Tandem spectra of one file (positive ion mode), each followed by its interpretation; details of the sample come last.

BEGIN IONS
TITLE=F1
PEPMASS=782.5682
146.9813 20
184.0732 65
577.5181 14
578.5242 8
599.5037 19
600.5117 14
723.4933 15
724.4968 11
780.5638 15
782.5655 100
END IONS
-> Tentative composition C42H82NNaO8P+. Class: Glycerophospholipids. RT = 10.8 min.
Annotated peaks: 723.4933 = C39H73NaO8P+ (C3H9N lost) | 146.9813 = C2H5NaO4P+

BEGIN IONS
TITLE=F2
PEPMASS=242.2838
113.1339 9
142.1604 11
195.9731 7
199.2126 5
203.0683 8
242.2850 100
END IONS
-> Tentative composition C16H36N+. A better scan would help confirm this. RT = 11.1 min

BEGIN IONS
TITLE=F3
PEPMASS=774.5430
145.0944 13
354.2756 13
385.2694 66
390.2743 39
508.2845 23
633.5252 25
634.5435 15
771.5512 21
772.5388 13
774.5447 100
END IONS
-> Likely the lipid PE O-40:8 (C45H76NO7P, [M+H]+). RT = 11.5 min.
Annotated peaks: 633.5252 = C43H69O3+ (C2H8NO4P lost) | 508.2845 = C27H43NO6P+ | 390.2743 = C20H41NO4P+ | 385.2694 = C18H42O6P+

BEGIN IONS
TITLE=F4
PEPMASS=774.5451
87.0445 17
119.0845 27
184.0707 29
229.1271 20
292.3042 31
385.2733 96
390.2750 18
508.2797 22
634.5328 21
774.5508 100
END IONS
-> Low-mass fragments fit 87.0445 C4H7O2+. RT = 11.5 min

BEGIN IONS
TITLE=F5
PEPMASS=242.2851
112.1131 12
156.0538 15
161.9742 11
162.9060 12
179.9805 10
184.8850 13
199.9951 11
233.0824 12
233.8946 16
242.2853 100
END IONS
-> Tentative composition C16H36N+. A better scan would help confirm this. RT = 11.6 min

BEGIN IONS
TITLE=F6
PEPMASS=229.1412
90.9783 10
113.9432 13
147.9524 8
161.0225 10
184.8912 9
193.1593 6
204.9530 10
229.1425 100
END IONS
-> Tentative composition C12H21O4+. Possibly formed in the source. RT = 11.7 min

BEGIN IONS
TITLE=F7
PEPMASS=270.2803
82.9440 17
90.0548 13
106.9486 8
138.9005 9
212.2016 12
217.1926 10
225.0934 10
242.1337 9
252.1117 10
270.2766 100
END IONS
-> Tentative composition C17H36NO+. A better scan would help confirm this. RT = 11.8 min

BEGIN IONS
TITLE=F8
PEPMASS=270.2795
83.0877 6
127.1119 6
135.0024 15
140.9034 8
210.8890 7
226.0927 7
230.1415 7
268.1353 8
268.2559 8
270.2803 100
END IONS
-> Ion formula C17H36NO+; adduct and structure open. A better scan would help confirm this. RT = 11.9 min

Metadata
Source: Mus musculus
Acquired on: maXis
Title: CalTech murine model autism study
